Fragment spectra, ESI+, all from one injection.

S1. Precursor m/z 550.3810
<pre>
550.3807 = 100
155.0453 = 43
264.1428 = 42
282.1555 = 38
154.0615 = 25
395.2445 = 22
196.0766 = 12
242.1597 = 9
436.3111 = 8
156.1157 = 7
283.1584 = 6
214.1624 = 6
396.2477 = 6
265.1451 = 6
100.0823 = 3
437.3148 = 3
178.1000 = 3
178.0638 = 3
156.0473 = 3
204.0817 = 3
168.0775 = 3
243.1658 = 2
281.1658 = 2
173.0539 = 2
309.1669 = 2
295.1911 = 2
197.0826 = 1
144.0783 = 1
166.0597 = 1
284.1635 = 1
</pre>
Small ions: 155.0453 C6H7N2O3+, 154.0615 C6H8N3O2+. tR 1.4 min.

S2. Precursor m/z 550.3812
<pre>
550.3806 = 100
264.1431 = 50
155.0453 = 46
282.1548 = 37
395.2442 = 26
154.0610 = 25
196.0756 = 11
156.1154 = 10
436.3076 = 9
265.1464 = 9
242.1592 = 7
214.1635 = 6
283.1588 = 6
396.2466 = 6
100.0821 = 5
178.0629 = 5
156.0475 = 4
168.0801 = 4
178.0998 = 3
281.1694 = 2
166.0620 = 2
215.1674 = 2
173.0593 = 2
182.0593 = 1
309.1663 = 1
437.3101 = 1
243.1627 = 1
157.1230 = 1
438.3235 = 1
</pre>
Small ions: 155.0453 C6H7N2O3+, 154.0610 C6H8N3O2+. tR 1.4 min.

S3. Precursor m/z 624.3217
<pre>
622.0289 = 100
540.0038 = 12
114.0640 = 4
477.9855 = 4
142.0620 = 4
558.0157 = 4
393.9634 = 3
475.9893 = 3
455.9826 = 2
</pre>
Best ion formula, uncertain: C28H50NO14+. This spectrum alone may not be enough to confirm it. Some main peaks are unassigned, so the spectrum may be mixed. tR 1.5 min.

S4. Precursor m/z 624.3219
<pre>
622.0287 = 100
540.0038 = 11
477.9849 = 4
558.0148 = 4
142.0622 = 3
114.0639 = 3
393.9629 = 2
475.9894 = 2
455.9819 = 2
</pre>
Best ion formula, uncertain: C28H50NO14+. This spectrum alone may not be enough to confirm it. Some main peaks are unassigned, so the spectrum may be mixed. tR 1.5 min.

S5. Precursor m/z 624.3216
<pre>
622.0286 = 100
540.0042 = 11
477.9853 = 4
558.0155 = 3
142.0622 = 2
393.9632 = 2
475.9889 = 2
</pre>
Best ion formula, uncertain: C28H50NO14+. This spectrum alone may not be enough to confirm it. Some main peaks are unassigned, so the spectrum may be mixed. tR 1.6 min.

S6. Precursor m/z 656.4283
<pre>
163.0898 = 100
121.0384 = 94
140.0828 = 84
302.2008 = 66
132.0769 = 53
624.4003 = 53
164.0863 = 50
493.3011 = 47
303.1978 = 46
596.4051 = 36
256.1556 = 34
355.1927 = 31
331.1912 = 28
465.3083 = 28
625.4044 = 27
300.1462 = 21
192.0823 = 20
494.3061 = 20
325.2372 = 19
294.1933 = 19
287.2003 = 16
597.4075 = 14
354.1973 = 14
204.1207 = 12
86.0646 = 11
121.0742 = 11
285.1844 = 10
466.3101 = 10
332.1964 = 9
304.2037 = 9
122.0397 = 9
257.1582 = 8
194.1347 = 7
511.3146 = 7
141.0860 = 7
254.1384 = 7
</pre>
Losses from the precursor: CH4O to 624.4003, C2H4O2 to 596.4051. tR 2.1 min.

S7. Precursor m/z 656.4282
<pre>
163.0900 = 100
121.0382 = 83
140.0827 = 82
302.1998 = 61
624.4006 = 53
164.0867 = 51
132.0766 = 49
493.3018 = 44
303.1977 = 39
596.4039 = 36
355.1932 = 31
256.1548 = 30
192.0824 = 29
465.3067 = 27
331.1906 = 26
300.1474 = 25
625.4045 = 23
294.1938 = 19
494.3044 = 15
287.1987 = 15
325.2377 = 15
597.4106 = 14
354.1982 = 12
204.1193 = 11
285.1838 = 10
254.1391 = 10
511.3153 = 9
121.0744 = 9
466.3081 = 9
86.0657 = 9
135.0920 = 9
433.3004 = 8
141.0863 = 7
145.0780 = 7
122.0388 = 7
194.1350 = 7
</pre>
Losses from the precursor: CH4O to 624.4006. Small ions: 135.0920 C8H11N2+. tR 2.1 min.

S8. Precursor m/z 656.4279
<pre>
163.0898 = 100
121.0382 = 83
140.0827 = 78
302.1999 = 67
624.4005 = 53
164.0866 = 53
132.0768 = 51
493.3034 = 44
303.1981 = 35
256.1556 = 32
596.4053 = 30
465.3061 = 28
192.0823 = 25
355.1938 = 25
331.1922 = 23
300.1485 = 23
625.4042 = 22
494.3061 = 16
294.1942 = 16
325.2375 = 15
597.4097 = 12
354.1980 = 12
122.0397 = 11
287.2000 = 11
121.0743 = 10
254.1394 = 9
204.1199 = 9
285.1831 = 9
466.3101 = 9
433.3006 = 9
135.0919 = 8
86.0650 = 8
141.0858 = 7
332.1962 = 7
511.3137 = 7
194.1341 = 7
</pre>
Losses from the precursor: CH4O to 624.4005, C2H4O2 to 596.4053. Small ions: 135.0919 C8H11N2+. tR 2.2 min.

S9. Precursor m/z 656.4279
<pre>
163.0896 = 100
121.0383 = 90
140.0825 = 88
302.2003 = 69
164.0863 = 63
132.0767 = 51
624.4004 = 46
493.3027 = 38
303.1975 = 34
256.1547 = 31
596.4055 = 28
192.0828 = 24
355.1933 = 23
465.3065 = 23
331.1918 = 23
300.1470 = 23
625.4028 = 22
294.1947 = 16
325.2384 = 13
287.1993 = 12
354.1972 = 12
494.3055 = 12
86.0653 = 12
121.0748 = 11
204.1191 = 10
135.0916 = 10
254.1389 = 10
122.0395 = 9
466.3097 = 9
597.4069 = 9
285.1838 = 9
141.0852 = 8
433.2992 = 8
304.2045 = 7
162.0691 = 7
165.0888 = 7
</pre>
Losses from the precursor: CH4O to 624.4004, C2H4O2 to 596.4055. Small ions: 135.0916 C8H11N2+. tR 2.2 min.

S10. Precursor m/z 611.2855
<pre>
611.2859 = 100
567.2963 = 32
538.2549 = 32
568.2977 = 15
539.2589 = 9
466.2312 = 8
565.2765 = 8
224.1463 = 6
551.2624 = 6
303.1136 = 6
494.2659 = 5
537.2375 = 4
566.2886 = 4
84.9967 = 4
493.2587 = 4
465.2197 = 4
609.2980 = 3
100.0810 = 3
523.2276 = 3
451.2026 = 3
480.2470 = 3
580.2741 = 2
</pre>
Best ion formula, uncertain: C35H39N4O6+. This scan alone may not settle the call. tR 2.5 min.

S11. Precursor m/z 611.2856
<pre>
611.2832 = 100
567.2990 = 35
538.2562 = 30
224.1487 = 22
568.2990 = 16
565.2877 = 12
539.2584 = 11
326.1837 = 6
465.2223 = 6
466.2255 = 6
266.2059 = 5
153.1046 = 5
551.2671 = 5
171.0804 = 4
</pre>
Best ion formula, uncertain: C35H39N4O6+. This scan alone may not settle the call. tR 2.5 min.

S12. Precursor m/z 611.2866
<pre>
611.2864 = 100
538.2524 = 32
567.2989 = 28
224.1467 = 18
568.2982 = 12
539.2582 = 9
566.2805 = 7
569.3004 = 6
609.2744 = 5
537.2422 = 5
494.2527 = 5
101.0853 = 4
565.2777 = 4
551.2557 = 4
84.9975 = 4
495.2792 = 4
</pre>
The ion is C35H39N4O6+. This scan alone may not settle the call. tR 2.6 min.

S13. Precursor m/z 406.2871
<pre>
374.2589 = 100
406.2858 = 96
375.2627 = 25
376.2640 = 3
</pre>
[M+H]+ of C26H35N3O; a weak lead is CCCC1CCCCCCCc2cc1c(CC=C1N=C(c3ccc[nH]3)C=C1OC)[nH]2 or something close to it. tR 3.2 min.
Peak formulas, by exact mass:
m/z 406.2858 C26H36N3O+ precursor
m/z 374.2589 C25H32N3+ (CH4O lost)

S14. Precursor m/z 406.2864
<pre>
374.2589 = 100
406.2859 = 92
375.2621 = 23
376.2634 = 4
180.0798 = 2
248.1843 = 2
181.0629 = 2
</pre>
[M+H]+ of C26H35N3O; a weak lead is CCCC1CCCCCCCc2cc1c(CC=C1N=C(c3ccc[nH]3)C=C1OC)[nH]2 or something close to it. tR 3.2 min.
Peak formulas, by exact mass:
m/z 406.2859 C26H36N3O+ precursor
m/z 374.2589 C25H32N3+ (CH4O lost)

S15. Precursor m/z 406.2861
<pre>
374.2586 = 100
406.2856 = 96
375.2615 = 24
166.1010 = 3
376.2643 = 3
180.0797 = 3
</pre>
[M+H]+ of C26H35N3O; a weak lead is CCCC1CCCCCCCc2cc1c(CC=C1N=C(c3ccc[nH]3)C=C1OC)[nH]2 or something close to it. tR 3.3 min.
Peak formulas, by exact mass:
m/z 406.2856 C26H36N3O+ precursor
m/z 374.2586 C25H32N3+ (CH4O lost)

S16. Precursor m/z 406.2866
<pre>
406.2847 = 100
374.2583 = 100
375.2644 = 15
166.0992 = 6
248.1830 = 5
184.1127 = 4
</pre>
Best ion formula, uncertain: C26H36N3O+. Class: Pyrroles. tR 3.3 min.
Peak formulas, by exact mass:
m/z 406.2847 C26H36N3O+ precursor
m/z 374.2583 C25H32N3+ (CH4O lost)
Chance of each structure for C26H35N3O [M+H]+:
COC1=CC(c2ccc[nH]2)=NC1=Cc1[nH]c2cc1C(C)CCCCCCCCCC2: 5%
CCC1CCCCCCCCc2cc1c(C=C1N=C(c3ccc[nH]3)C=C1OC)n2C: 5%
CCCCC1CCCCCCc2cc1c(C=C1N=C(c3ccc[nH]3)C=C1OC)n2C: 4%
CCCCC1CCCCCCc2cc1c(C(C)=C1N=C(c3ccc[nH]3)C=C1OC)[nH]2: 4%
not listed: 82%

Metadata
Source: Moorena bouillonii
MS platform: impact HD
Run details: extract: dichloromethane-methanol (2:1); setting: Lakshadweep Islands; latitude and longitude as deposited: 10.57 N, 72.63 E; material: cyanobacterial biomass; shrimp association: shrimp
Data set: Moorena bouillonii extracts
